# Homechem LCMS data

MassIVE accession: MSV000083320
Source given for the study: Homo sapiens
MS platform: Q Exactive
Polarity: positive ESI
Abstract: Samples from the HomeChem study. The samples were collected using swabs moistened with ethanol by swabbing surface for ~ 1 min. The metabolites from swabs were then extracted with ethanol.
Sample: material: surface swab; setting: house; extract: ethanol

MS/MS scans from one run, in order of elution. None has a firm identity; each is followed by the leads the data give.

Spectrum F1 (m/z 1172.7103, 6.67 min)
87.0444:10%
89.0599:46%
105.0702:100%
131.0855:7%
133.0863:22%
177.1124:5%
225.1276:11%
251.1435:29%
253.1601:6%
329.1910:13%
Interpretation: Small ions: 133.0863 C6H13O3+, 131.0855 C10H11+, 105.0702 C8H9+, 89.0599 C4H9O2+, 87.0444 C4H7O2+. No formula scored well. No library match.

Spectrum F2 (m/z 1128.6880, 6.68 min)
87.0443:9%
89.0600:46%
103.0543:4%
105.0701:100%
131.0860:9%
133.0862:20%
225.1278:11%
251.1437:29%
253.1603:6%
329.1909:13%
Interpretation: Small ions: 133.0862 C6H13O3+, 131.0860 C10H11+, 105.0701 C8H9+, 89.0600 C4H9O2+, 87.0443 C4H7O2+. No formula scored well. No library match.

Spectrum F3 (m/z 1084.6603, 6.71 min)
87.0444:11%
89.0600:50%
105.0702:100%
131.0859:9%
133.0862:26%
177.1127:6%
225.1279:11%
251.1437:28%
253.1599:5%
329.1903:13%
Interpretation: Small ions: 133.0862 C6H13O3+, 131.0859 C10H11+, 105.0702 C8H9+, 89.0600 C4H9O2+, 87.0444 C4H7O2+. No formula scored well. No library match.

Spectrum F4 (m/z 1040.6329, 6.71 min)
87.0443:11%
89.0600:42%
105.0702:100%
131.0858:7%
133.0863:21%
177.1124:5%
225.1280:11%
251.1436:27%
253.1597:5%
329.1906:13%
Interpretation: Small ions: 133.0863 C6H13O3+, 131.0858 C10H11+, 105.0702 C8H9+, 89.0600 C4H9O2+, 87.0443 C4H7O2+. No formula scored well. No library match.

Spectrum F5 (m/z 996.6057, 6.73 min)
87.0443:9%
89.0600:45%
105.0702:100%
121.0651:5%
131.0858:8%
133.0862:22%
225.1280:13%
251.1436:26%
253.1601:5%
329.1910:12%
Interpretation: Small ions: 133.0862 C6H13O3+, 131.0858 C10H11+, 105.0702 C8H9+, 89.0600 C4H9O2+, 87.0443 C4H7O2+. No formula scored well. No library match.

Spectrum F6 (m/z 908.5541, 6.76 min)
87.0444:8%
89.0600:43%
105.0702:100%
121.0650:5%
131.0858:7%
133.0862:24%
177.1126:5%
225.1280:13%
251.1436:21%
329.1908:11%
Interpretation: Small ions: 133.0862 C6H13O3+, 131.0858 C10H11+, 105.0702 C8H9+, 89.0600 C4H9O2+, 87.0444 C4H7O2+. No formula scored well. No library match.

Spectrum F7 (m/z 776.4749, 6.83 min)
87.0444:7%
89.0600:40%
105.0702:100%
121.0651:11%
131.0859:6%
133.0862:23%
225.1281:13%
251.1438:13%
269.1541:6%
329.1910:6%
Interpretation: Small ions: 133.0862 C6H13O3+, 131.0859 C10H11+, 121.0651 C8H9O+, 105.0702 C8H9+, 89.0600 C4H9O2+, 87.0444 C4H7O2+. No formula scored well. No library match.

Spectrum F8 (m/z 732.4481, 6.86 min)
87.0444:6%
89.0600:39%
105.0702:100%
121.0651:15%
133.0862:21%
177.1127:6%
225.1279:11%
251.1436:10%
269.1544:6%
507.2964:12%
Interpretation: Small ions: 133.0862 C6H13O3+, 121.0651 C8H9O+, 105.0702 C8H9+, 89.0600 C4H9O2+, 87.0444 C4H7O2+. No formula scored well. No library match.

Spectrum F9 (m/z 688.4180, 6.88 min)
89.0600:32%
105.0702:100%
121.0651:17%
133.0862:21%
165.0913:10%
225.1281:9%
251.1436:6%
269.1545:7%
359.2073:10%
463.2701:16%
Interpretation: Small ions: 133.0862 C6H13O3+, 121.0651 C8H9O+, 105.0702 C8H9+, 89.0600 C4H9O2+. Ranked ion formulas (unconfirmed): C37H58N3O9+ 0.22. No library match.

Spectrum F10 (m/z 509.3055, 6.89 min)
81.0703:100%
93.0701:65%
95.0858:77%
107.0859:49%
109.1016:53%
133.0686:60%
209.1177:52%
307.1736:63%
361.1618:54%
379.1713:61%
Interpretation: Small ions: 109.1016 C8H13+, 107.0859 C8H11+, 95.0858 C7H11+, 93.0701 C7H9+, 81.0703 C6H9+. No formula scored well. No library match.

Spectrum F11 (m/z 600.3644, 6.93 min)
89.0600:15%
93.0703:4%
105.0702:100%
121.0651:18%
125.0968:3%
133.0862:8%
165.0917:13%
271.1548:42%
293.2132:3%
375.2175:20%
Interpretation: Small ions: 165.0917 C10H13O2+, 133.0862 C6H13O3+, 121.0651 C8H9O+, 105.0702 C8H9+, 89.0600 C4H9O2+. Ranked ion formulas (unconfirmed): C29H56NNaO8P+ 0.10. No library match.

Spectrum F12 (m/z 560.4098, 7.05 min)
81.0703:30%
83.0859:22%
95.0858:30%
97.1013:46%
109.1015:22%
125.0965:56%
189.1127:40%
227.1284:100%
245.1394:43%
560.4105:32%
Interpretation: Small ions: 109.1015 C8H13+, 97.1013 C7H13+, 95.0858 C7H11+, 83.0859 C6H11+, 81.0703 C6H9+. Ranked ion formulas (unconfirmed): C30H59NO6P+ 0.49. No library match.

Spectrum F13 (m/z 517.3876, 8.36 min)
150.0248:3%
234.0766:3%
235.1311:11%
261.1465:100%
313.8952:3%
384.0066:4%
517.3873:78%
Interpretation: Tentative composition C30H54NaO5+.
Peak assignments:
- 517.3873: C30H54NaO5+ (precursor)
- 261.1465: C14H22NaO3+
- 235.1311: C12H20NaO3+
